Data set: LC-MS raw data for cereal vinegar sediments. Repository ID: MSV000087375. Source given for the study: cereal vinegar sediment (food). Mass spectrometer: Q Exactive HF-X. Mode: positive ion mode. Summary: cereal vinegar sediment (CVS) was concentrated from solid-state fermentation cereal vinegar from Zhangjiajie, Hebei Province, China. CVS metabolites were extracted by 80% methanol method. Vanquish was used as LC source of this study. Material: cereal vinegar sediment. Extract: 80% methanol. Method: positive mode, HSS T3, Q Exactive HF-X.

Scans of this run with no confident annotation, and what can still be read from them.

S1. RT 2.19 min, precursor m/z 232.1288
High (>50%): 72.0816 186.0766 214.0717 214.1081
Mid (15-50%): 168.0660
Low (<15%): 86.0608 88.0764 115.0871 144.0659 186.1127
Likely formula C9H17N3O4 ([M+H]+, ion C9H18N3O4+).

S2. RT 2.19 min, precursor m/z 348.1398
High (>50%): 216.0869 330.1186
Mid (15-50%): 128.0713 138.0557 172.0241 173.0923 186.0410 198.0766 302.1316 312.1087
Main product ions: 216.0869 C9H14NO5+, 186.0410 C7H8NO5+, 173.0923 C7H13N2O3+, 172.0241 C6H6NO5+, 138.0557 C7H8NO2+, 128.0713 C6H10NO2+. Best ion formula, uncertain: C13H22N3O8+.

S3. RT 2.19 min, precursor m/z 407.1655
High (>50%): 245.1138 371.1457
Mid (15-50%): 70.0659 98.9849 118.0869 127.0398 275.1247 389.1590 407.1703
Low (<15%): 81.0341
Losses from the precursor: 2 H2O to 371.1457, C5H8O4 to 275.1247, C6H10O5 to 245.1138. Peaks explained: 371.1457 C16H23N2O8+, 275.1247 C11H19N2O6+, 245.1138 C10H17N2O5+. Likely formula C16H26N2O10 ([M+H]+, ion C16H27N2O10+).

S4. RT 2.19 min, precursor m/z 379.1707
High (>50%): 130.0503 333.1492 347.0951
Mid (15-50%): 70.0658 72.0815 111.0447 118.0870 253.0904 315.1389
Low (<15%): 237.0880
Small ions: 130.0503 C5H8NO3+, 118.0870 C5H12NO2+, 111.0447 C6H7O2+, 72.0815 C4H10N+, 70.0658 C4H8N+. Possible markers: 70.0658 (proline immonium).

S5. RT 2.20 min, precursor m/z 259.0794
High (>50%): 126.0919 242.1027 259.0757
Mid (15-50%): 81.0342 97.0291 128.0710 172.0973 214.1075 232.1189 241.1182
Small ions: 128.0710 C6H10NO2+, 97.0291 C5H5O2+, 81.0342 C5H5O+.

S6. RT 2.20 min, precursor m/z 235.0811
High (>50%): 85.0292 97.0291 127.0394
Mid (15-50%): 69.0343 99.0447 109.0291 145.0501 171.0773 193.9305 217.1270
Peaks explained: 145.0501 C6H9O4+, 127.0394 C6H7O3+, 99.0447 C5H7O2+, 97.0291 C5H5O2+, 85.0292 C4H5O2+, 69.0343 C4H5O+. Best ion formula, uncertain: C9H15O7+.

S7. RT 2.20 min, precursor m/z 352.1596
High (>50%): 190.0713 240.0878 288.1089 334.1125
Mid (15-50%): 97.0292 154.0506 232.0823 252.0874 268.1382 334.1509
Losses from the precursor: H2O to 334.1509. Best ion formula, uncertain: C14H26NO9+. Another ion of the same compound would help confirm this.

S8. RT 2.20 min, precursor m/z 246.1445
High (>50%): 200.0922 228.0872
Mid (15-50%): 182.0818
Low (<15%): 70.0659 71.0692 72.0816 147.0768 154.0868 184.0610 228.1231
Main product ions: 200.0922 C9H14NO4+, 182.0818 C9H12NO3+. Best ion formula, uncertain: C10H20N3O4+.
Possible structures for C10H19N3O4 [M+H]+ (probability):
H-Val-Gln-OH, CC(C)C(N)C(=O)NC(CCC(N)=O)C(=O)O (0.10)
something else (0.90)

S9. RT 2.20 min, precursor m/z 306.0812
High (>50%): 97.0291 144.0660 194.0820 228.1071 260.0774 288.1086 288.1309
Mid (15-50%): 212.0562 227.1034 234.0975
Losses from the precursor: CH2O2 to 260.0774. Peaks explained: 260.0774 C10H14NO7+, 234.0975 C9H16NO6+, 212.0562 C9H10NO5+, 194.0820 C10H12NO3+, 144.0660 C6H10NO3+, 97.0291 C5H5O2+. Best ion formula, uncertain: C11H16NO9+.

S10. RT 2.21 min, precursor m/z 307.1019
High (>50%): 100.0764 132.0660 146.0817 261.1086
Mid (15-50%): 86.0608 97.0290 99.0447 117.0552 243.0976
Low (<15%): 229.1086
Best ion formula, uncertain: C12H19O9+. Another ion of the same compound would help confirm this. Some main peaks are unassigned, so the spectrum may be mixed.

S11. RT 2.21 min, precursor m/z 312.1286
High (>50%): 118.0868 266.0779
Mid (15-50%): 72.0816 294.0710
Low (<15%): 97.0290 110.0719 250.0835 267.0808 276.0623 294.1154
Best ion formula, uncertain: C11H22NO9+. Another ion of the same compound would help confirm this.

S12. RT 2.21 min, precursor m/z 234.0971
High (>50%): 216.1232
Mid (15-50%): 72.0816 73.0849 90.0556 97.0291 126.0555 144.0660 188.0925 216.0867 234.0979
Losses from the precursor: H2O to 216.0867, CH2O2 to 188.0925. Composition C9H16NO6+; not identified further.

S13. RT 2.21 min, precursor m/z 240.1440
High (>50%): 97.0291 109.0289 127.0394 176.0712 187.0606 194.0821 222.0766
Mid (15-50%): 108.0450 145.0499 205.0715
Best ion formula, uncertain: C9H22NO6+. This spectrum alone may not be enough to confirm it.

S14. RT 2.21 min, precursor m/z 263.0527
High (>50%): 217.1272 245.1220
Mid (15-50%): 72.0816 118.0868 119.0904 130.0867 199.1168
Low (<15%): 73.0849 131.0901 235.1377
Small ions: 130.0867 C6H12NO2+, 118.0868 C5H12NO2+.

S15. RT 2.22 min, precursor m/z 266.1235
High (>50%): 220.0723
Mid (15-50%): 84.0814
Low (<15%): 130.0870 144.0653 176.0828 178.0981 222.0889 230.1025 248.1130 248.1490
Losses from the precursor: H2O to 248.1130. Main product ions: 248.1130 C10H18NO6+, 84.0814 C5H10N+. Likely formula C10H19NO7 ([M+H]+, ion C10H20NO7+). Some main peaks are unassigned, so the spectrum may be mixed.

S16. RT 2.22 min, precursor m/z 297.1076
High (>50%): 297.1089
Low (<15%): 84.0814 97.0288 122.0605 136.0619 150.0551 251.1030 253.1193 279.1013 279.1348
Losses from the precursor: CO2 to 253.1193, CH2O2 to 251.1030. Main product ions: 253.1193 C12H17N2O4+, 251.1030 C12H15N2O4+, 150.0551 C8H8NO2+, 122.0605 C7H8NO+, 97.0288 C5H5O2+, 84.0814 C5H10N+. Likely formula C13H16N2O6 ([M+H]+, ion C13H17N2O6+).

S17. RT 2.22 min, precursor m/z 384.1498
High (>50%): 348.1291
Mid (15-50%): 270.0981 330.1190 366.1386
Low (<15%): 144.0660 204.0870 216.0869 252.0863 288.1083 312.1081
Losses from the precursor: 3 H2O to 330.1190, C6H12O6 to 204.0870. Likely formula C14H25NO11 ([M+H]+, ion C14H26NO11+).

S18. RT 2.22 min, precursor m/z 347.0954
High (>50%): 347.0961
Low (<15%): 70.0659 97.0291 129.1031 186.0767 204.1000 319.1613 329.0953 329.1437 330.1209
Small ions: 129.1031 C6H13N2O+, 97.0291 C5H5O2+, 70.0659 C4H8N+. Possible markers: 70.0659 (proline immonium).

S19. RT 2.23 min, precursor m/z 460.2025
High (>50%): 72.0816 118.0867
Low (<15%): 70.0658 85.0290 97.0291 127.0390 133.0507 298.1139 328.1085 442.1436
Best ion formula, uncertain: C17H34NO13+. Another ion of the same compound would help confirm this.

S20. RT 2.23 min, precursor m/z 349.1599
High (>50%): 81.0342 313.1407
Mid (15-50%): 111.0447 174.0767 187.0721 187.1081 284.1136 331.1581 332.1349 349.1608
Losses from the precursor: NH3 to 332.1349, 2 H2O to 313.1407, C6H10O5 to 187.1081. Fragment formulas: 313.1407 C14H21N2O6+, 81.0342 C5H5O+. Likely formula C14H24N2O8 ([M+H]+, ion C14H25N2O8+).

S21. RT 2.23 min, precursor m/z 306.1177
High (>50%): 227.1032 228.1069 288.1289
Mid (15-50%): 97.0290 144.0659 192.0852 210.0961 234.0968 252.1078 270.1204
Losses from the precursor: C6H10O5 to 144.0659. Composition C12H20NO8+; not identified further. This scan alone may not settle the call.

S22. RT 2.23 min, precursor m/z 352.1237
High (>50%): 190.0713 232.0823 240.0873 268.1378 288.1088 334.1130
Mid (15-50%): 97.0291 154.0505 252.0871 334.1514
Losses from the precursor: CH2O2 + H2O to 288.1088, C6H10O5 to 190.0713. Small ions: 154.0505 C7H8NO3+, 97.0291 C5H5O2+.

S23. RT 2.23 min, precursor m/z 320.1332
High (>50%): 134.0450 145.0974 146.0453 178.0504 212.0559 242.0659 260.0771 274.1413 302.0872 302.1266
Small ions: 146.0453 C5H8NO4+, 145.0974 C6H13N2O2+.

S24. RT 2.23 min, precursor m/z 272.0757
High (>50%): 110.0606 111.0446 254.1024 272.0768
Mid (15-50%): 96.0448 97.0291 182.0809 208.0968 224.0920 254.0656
Losses from the precursor: H2O to 254.0656, C6H8O6 to 96.0448. Best ion formula, uncertain: C11H14NO7+.

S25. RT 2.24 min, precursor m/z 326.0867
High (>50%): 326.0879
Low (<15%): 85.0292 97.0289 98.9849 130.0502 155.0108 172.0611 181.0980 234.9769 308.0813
Small ions: 172.0611 C7H10NO4+, 130.0502 C5H8NO3+, 97.0289 C5H5O2+, 85.0292 C4H5O2+.

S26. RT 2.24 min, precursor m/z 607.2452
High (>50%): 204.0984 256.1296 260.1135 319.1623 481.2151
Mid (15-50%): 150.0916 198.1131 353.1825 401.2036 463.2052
Small ions: 150.0916 C9H12NO+. Formula candidates: C24H39N4O14+ (95% of fragment height).

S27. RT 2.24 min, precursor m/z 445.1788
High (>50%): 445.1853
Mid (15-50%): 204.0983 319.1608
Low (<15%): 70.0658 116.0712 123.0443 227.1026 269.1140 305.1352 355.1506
Small ions: 123.0443 C7H7O2+, 116.0712 C5H10NO2+, 70.0658 C4H8N+.

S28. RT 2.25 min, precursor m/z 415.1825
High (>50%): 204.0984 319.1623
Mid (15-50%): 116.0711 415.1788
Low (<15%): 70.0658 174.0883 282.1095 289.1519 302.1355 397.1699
Small ions: 174.0883 C6H12N3O3+, 116.0711 C5H10NO2+, 70.0658 C4H8N+. Formula candidates: C17H27N4O8+ (86% of fragment height).

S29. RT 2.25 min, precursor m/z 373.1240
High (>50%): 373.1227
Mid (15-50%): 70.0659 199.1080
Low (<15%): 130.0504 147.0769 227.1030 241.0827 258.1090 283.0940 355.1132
Losses from the precursor: C5H8O4 to 241.0827. Small ions: 147.0769 C5H11N2O3+, 130.0504 C5H8NO3+, 70.0659 C4H8N+. Possible markers: 70.0659 (proline immonium).

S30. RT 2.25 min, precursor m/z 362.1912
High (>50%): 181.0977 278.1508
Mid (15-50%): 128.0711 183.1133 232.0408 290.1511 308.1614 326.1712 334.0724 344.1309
Losses from the precursor: 2 H2O to 326.1712, 3 H2O to 308.1614. Small ions: 128.0711 C6H10NO2+.

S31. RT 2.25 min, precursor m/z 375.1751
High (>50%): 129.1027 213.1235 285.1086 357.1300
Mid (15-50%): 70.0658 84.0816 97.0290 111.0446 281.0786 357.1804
Losses from the precursor: C6H10O5 to 213.1235. Small ions: 129.1027 C6H13N2O+, 111.0446 C6H7O2+, 97.0290 C5H5O2+, 84.0816 C5H10N+, 70.0658 C4H8N+. Possible markers: 84.0816 (lysine or pipecolate immonium), 70.0658 (proline immonium).

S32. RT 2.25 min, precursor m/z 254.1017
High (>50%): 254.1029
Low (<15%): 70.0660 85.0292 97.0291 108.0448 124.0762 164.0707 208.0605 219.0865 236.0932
Losses from the precursor: H2O to 236.0932, C2H6O to 208.0605, C6H10O4 to 108.0448. Best ion formula, uncertain: C12H16NO5+.

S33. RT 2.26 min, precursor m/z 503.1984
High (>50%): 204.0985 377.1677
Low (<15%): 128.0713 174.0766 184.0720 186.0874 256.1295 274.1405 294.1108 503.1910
Small ions: 174.0766 C7H12NO4+, 128.0713 C6H10NO2+. Formula candidates: C20H31N4O11+ (91% of fragment height).

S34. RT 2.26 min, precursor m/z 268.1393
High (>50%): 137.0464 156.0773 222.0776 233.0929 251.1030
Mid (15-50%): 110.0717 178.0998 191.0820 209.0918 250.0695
Small ions: 156.0773 C6H10N3O2+, 137.0464 C5H5N4O+, 110.0717 C5H8N3+. Possible markers: 110.0717 (histidine immonium).
